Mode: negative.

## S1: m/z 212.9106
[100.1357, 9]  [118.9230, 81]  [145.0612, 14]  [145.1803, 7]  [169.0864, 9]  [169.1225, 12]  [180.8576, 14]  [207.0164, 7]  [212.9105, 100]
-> Reads as inorganic or metal-containing ion. This scan alone may not settle the call. Confidence 0.78. Retention 83 s. Collision energy 25.

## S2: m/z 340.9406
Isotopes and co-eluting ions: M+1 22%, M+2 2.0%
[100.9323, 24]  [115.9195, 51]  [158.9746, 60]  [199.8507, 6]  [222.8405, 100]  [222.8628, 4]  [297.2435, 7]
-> Reads as inorganic or metal-containing ion. Confidence 0.80. Retention 84 s. Collision energy 25.

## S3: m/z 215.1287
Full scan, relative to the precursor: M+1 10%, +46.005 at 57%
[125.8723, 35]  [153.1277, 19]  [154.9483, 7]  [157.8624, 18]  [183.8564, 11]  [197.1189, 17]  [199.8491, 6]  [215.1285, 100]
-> Likely formula C11H20O4 ([M-H]-, ion C11H19O4-). Retention 85 s. Collision energy 25.

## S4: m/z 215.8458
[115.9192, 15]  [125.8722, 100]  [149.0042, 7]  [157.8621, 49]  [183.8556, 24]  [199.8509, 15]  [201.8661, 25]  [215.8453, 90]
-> Reads as inorganic or metal-containing ion. Confidence 0.80. Retention 85 s. Collision energy 25.

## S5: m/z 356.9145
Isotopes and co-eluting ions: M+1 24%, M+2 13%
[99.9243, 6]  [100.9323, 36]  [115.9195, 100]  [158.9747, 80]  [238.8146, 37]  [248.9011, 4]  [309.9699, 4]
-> Reads as inorganic or metal-containing ion. Confidence 0.80. Retention 86 s. Collision energy 25.

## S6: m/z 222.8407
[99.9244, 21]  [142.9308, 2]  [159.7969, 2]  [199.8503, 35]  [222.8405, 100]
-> Reads as inorganic or metal-containing ion. Confidence 0.65. Retention 87 s. Collision energy 25.

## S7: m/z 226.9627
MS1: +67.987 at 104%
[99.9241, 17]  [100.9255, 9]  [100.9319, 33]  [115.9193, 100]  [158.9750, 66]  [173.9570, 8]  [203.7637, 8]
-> Reads as inorganic or metal-containing ion. Confidence 0.80. Retention 88 s. Collision energy 25.

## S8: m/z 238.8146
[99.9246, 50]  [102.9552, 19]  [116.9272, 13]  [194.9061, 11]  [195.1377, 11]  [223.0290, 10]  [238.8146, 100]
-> Reads as inorganic or metal-containing ion. Confidence 0.80. The spectrum may be mixed. Retention 89 s. Collision energy 25.

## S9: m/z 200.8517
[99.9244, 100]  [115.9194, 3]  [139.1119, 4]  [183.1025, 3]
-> Reads as inorganic or metal-containing ion. This scan alone may not settle the call. Confidence 0.78. The spectrum may be mixed. Retention 89 s. Collision energy 25.

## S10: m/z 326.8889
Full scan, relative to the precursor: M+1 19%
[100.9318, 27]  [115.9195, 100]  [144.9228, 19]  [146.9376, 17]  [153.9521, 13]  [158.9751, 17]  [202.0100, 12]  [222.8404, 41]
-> Reads as inorganic or metal-containing ion. Confidence 0.80. Retention 90 s. Collision energy 25.

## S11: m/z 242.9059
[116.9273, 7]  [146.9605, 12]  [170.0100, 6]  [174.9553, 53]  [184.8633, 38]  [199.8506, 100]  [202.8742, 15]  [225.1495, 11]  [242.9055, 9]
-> Reads as inorganic or metal-containing ion. Confidence 0.80. The spectrum may be mixed. Retention 90 s. Collision energy 25.

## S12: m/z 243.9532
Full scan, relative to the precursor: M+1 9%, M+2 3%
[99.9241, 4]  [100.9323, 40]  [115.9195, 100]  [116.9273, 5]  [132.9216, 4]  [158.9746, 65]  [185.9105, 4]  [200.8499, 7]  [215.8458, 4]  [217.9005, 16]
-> Reads as inorganic or metal-containing ion. Confidence 0.80. Retention 91 s. Collision energy 25.

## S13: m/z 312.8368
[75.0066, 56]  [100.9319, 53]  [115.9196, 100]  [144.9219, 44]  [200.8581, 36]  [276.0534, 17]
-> Reads as inorganic or metal-containing ion. Confidence 0.80. The spectrum may be mixed. Retention 91 s. Collision energy 25.

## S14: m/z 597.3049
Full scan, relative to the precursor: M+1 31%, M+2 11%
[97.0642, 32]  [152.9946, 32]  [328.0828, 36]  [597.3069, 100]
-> Best ion formula, uncertain: C27H50O12P-. This scan alone may not settle the call. Retention 91 s. Collision energy 25.

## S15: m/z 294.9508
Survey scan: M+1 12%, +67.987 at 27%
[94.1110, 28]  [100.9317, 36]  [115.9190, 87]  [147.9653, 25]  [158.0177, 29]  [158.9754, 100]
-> Reads as inorganic or metal-containing ion. This scan alone may not settle the call. Confidence 0.78. Retention 92 s. Collision energy 25.

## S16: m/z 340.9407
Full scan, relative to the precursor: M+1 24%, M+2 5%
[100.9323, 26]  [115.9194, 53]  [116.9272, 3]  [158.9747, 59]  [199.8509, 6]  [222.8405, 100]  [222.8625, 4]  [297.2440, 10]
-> Reads as inorganic or metal-containing ion. Confidence 0.80. Retention 92 s. Collision energy 25.

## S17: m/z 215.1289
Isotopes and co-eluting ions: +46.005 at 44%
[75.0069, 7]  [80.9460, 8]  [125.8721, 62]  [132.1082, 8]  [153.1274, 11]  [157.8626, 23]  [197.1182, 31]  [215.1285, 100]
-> Best ion formula, uncertain: C11H19O4-. The call may need more than this one scan. Retention 93 s. Collision energy 25.

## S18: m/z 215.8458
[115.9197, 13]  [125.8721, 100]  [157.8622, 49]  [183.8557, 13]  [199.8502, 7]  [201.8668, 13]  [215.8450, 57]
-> Reads as inorganic or metal-containing ion. Confidence 0.80. Retention 93 s. Collision energy 25.

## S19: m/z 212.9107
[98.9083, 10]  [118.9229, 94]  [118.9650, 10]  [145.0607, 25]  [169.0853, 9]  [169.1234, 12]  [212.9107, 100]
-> Reads as inorganic or metal-containing ion. This scan alone may not settle the call. Confidence 0.78. The spectrum may be mixed. Retention 93 s. Collision energy 25.

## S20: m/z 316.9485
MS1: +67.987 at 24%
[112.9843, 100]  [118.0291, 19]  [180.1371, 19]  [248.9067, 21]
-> Reads as inorganic or metal-containing ion. Confidence 0.65. Retention 93 s. Collision energy 25.

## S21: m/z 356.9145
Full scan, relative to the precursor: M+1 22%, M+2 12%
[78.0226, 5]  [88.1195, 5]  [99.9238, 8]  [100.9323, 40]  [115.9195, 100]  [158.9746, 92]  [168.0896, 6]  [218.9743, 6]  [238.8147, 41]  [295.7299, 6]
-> Reads as inorganic or metal-containing ion. Confidence 0.80. Retention 94 s. Collision energy 25.

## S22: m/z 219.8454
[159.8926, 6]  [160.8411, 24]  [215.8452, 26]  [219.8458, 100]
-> Reads as inorganic or metal-containing ion. This scan alone may not settle the call. Confidence 0.78. The spectrum may be mixed. Retention 95 s. Collision energy 25.

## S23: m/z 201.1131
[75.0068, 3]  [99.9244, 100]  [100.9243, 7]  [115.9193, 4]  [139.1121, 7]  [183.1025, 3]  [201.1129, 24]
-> Best ion formula, uncertain: C10H17O4-. Another ion of the same compound would help confirm this. The spectrum may be mixed. Retention 96 s. Collision energy 25.

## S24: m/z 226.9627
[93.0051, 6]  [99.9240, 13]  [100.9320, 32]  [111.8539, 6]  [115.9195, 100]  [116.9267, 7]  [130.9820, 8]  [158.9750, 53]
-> Reads as inorganic or metal-containing ion. Confidence 0.80. The spectrum may be mixed. Retention 96 s. Collision energy 25.

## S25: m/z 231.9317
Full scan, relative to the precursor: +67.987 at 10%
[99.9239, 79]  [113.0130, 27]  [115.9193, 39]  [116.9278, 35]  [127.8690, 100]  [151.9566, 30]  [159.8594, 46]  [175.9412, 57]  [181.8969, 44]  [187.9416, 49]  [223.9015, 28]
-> Reads as inorganic or metal-containing ion. Confidence 0.80. Retention 97 s. Collision energy 25.

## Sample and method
Instrument: Thermo Q Exactive Orbitrap
Run type: pooled QC
Method: negative ion mode
Sample metadata: material: Renal cancer cells (RCC4); sample source: Renal cancer cells (RCC4) Factor Value[Ion; chromatography: Reversed phase; ACQUITY UPLC CSH C18 (150 x 2.1mm,1.7um)
Study: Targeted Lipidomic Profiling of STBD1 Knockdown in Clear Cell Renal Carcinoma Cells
